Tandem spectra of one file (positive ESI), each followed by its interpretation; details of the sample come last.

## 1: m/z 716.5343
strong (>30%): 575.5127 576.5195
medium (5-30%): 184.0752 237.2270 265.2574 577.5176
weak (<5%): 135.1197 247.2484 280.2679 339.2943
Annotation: Tentative composition C40H76O8P+. What was isolated is the M+1 isotope of that ion. Elutes at 563 s.

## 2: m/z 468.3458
strong (>30%): 104.1071 [C5H14NO+] 124.9995 [C2H6O4P+] 184.0732 [C5H15NO4P+] 466.3313 468.3438 [precursor]
medium (5-30%): 86.0971 [C5H12N+] 166.0626 [C5H13NO3P+] 181.0254 [C5H10O5P+] 240.1009
weak (<5%): 185.0778
Annotation: A weak lead: LPC O-15:0, C23H50NO6P, [M+H]+. Elutes at 413 s.

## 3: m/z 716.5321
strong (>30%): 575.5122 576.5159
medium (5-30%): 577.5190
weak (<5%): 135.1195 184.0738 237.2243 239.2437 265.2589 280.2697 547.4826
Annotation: Tentative composition C40H76O8P+. What was isolated is the M+1 isotope of that ion. Elutes at 583 s.

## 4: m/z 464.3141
strong (>30%): 292.3000 [C20H38N+] 310.3126
medium (5-30%): 109.1005 [C8H13+] 155.0092 293.3024 311.3162 390.2803 446.3043 [C23H45NO5P+ loss of H2O] 464.3145 [precursor]
weak (<5%): 81.0699 [C6H9+]
Annotation: A weak lead: LPE O-18:2, C23H46NO6P, [M+H]+. A better scan would help confirm this. Elutes at 438 s.

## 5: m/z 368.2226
strong (>30%): 135.0440 [C8H7O2+] 368.2230 [precursor]
medium (5-30%): 98.0982 112.0747 131.0472 136.0501 157.0650 [C11H9O+] 161.0607 [C10H9O2+] 185.0917 187.0759 [C12H11O2+]
Annotation: Tentative composition C23H30NO3+. This spectrum alone may not be enough to confirm it. Elutes at 460 s.

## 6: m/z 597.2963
strong (>30%): 112.0757 [C6H10NO+] 166.0863 [C9H12NO2+] 251.1753 [C14H23N2O2+] 366.1710 [C22H24NO4+]
medium (5-30%): 135.0443 [C8H7O2+] 161.0598 [C10H9O2+] 252.1783 286.1434 [C17H20NO3+] 512.2092 597.2965 [precursor]
Annotation: C36H41N2O6+; most likely C36H40N2O6 as [M+H]+. No structure assigned. Class: Benzodioxoles. Elutes at 463 s.
Chance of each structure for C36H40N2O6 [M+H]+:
- O=C(C1C(C=CC=Cc2ccc3c(c2)OCO3)C(C=Cc2ccc3c(c2)OCO3)C1C(=O)N1CCCCC1)N1CCCCC1 (0.30)
- none of these (0.70)

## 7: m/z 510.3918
strong (>30%): 104.1070 [C5H14NO+] 125.0002 [C2H6O4P+] 184.0739 [C5H15NO4P+] 508.3746 510.3930 [precursor]
medium (5-30%): 86.0967 [C5H12N+] 181.0252 [C5H10O5P+] 185.0756 240.1016
weak (<5%): 105.1093
Annotation: C26H57NO6P+; most likely C26H56NO6P as [M+H]+. No structure assigned. Elutes at 472 s.

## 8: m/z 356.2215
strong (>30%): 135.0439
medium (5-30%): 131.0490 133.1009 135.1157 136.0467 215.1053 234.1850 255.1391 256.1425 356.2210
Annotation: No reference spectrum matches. Tentative formulas, best first: C22H30NO3+ (score 0.29, explains 34%). By mass alone: 133.1009 C10H13+. Elutes at 426 s.

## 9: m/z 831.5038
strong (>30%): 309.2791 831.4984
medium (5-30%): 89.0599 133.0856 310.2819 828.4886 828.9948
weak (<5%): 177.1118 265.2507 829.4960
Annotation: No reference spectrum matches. No formula scored well. By mass alone: 133.0856 C6H13O3+, 89.0599 C4H9O2+. Commonly read as 133.0856 (polyethylene glycol unit), though other structures fit. Elutes at 489 s.

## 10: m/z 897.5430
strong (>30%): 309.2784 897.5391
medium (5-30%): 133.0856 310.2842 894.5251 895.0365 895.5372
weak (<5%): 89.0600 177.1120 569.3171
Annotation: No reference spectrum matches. No formula scored well. By mass alone: 133.0856 C6H13O3+, 89.0600 C4H9O2+. Commonly read as 133.0856 (polyethylene glycol unit), though other structures fit. Elutes at 488 s.

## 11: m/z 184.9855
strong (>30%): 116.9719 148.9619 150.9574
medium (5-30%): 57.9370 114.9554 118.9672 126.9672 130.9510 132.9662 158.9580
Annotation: Reads as inorganic or metal-containing ion. Elutes at 794 s.

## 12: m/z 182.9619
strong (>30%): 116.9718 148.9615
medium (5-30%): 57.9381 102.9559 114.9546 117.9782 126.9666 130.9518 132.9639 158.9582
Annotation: Reads as inorganic or metal-containing ion. Elutes at 793 s.

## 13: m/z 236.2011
strong (>30%): 236.2010 [precursor]
medium (5-30%): 81.0340 [C5H5O+] 95.0495 [C6H7O+] 112.0753 [C6H10NO+] 124.1126 [C8H14N+] 138.0902 151.1114 [C10H15O+ loss of C5H11N] 152.1094 208.2063 [C14H26N+ loss of CO]
weak (<5%): 133.1006 [C10H13+]
Annotation: Likely the lipid FA 10:2 amide of piperidine (C15H25NO, [M+H]+). Elutes at 424 s.

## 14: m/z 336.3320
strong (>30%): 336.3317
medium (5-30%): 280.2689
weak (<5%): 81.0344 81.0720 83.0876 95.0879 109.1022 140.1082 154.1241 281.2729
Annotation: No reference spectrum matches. No formula scored well. Neutral losses: C4H8 to 280.2689. Elutes at 571 s.

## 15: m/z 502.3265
strong (>30%): 443.2534 [C21H41NaO6P+ loss of C3H9N]
medium (5-30%): 104.1099 146.9825 [C2H5NaO4P+] 444.2553 445.2653 502.3287 [precursor]
weak (<5%): 446.2748
Annotation: C24H50NNaO6P+; most likely C24H50NO6P as [M+Na]+. No structure assigned. Elutes at 436 s.

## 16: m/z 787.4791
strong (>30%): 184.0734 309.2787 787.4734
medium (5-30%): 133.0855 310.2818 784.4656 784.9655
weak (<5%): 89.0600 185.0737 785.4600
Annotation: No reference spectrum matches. No formula scored well. By mass alone: 133.0855 C6H13O3+, 89.0600 C4H9O2+. Elutes at 491 s.

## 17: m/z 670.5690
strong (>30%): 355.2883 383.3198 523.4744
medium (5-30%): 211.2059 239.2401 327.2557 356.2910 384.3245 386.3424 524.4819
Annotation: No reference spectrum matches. Tentative formulas, best first: C43H77NO2P+ (score 0.15, explains 72%). Elutes at 636 s.

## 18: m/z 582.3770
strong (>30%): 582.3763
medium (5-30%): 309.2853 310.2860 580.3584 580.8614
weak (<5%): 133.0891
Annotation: Composition C28H57NO9P+; not identified further. A better scan would help confirm this. Elutes at 526 s.

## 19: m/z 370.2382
strong (>30%): 135.0438 [C8H7O2+] 370.2376 [precursor]
medium (5-30%): 98.0967 [C6H12N+] 112.0755 [C6H10NO+] 131.0492 [C9H7O+] 136.0466 138.0911 [C8H12NO+] 161.0594 [C10H9O2+] 248.2019 [C16H26NO+] 285.1472
Annotation: Tentatively O=C(C=CCCCCCCC=Cc1ccc2c(c1)OCO2)N1CCCCC1 (C23H31NO3, [M+H]+). Class: Benzodioxoles. Elutes at 471 s.
Chance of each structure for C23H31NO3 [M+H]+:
- O=C(C=CCCCCCCC=Cc1ccc2c(c1)OCO2)N1CCCCC1 (0.59)
- none of these (0.41)

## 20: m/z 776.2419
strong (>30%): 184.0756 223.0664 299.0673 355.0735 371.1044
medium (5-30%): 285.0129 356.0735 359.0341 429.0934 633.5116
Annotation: Reads as siloxane background ion. Elutes at 629 s.

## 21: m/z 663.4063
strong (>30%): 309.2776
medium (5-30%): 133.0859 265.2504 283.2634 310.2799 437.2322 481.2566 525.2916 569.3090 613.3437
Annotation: Tentative composition C33H61NO10P+. What was isolated is the M+1 isotope of that ion. Elutes at 483 s.

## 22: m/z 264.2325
strong (>30%): 264.2324 [precursor]
medium (5-30%): 69.0695 [C5H9+] 81.0341 [C5H5O+] 86.0959 [C5H12N+] 95.0857 [C7H11+] 112.0767 [C6H10NO+] 124.1113 [C8H14N+] 138.0923 [C8H12NO+] 179.1426 [C12H19O+ loss of C5H11N] 236.2387
Annotation: A weak lead: FA 12:2 amide of piperidine, C17H29NO, [M+H]+. A better scan would help confirm this. Elutes at 474 s.

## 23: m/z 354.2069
strong (>30%): 135.0440 [C8H7O2+]
medium (5-30%): 98.0610 [C5H8NO+] 103.0540 [C8H7+] 126.0908 [C7H12NO+] 131.0483 [C9H7O+] 136.0484 157.0663 354.2075 [precursor]
weak (<5%): 161.0598 [C10H9O2+] 187.0745 [C12H11O2+]
Annotation: Composition C22H28NO3+; not identified further. A better scan would help confirm this. Elutes at 437 s.

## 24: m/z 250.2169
strong (>30%): 250.2164 [precursor]
medium (5-30%): 81.0347 98.0608 [C5H8NO+] 124.0751 [C7H10NO+] 150.0912 [C9H12NO+] 222.2227 [C15H28N+ loss of CO]
weak (<5%): 95.0503 110.0973 [C7H12N+] 152.1061 [C9H14NO+ loss of C7H14] 196.2083
Annotation: A weak lead: FA 12:2 amide of pyrrolidine, C16H27NO, [M+H]+. Elutes at 447 s.

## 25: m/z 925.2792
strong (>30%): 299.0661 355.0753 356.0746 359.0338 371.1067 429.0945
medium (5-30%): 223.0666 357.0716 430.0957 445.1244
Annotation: Reads as siloxane background ion. Elutes at 685 s.

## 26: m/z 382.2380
strong (>30%): 135.0439 [C8H7O2+] 382.2373 [precursor]
medium (5-30%): 98.0606 [C5H8NO+] 131.0500 [C9H7O+] 136.0472 157.0646 [C11H9O+] 161.0589 [C10H9O2+] 175.0762 [C11H11O2+] 187.0748 [C12H11O2+] 283.1700 [C19H23O2+ loss of C5H9NO]
Annotation: [M+H]+ of C24H31NO3; a weak lead is O=C(C=CC=CCCCCCCC=Cc1ccc2c(c1)OCO2)N1CCCC1 or something close to it. Elutes at 476 s.
Chance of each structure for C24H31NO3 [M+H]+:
- O=C(C=CC=CCCCCCCC=Cc1ccc2c(c1)OCO2)N1CCCC1 (0.60)
- CC(C)CNC(=O)C=CC=CCCCCC=CC=Cc1ccc2c(c1)OCO2 (in silico) (0.03)
- none of these (0.37)

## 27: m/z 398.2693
strong (>30%): 135.0446 [C8H7O2+] 398.2703 [precursor]
medium (5-30%): 95.0854 [C7H11+] 98.0970 [C6H12N+] 112.0754 [C6H10NO+] 131.0423 136.0478 161.0595 [C10H9O2+] 276.2324 [C18H30NO+] 313.1817
Annotation: [M+H]+ of C25H35NO3; a weak lead is O=C(C=CCCCCCCCCC=Cc1ccc2c(c1)OCO2)N1CCCCC1 or something close to it. Elutes at 509 s.
Chance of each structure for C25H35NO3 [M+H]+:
- O=C(C=CCCCCCCCCC=Cc1ccc2c(c1)OCO2)N1CCCCC1 (0.54)
- none of these (0.46)

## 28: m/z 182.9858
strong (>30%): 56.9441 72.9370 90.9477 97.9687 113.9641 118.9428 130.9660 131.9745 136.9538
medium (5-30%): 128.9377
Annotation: Reads as inorganic or metal-containing ion. Elutes at 806 s.

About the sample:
Source given for the study: food metagenome
Acquired on: maXis
Method: C18 RP-UHPLC, Bruker maXis Impact Q-TOF, positive mode LC-MS/MS
Extract: ethanol
Material: food and beverage
Dataset: Global Foodomics dataset 3500
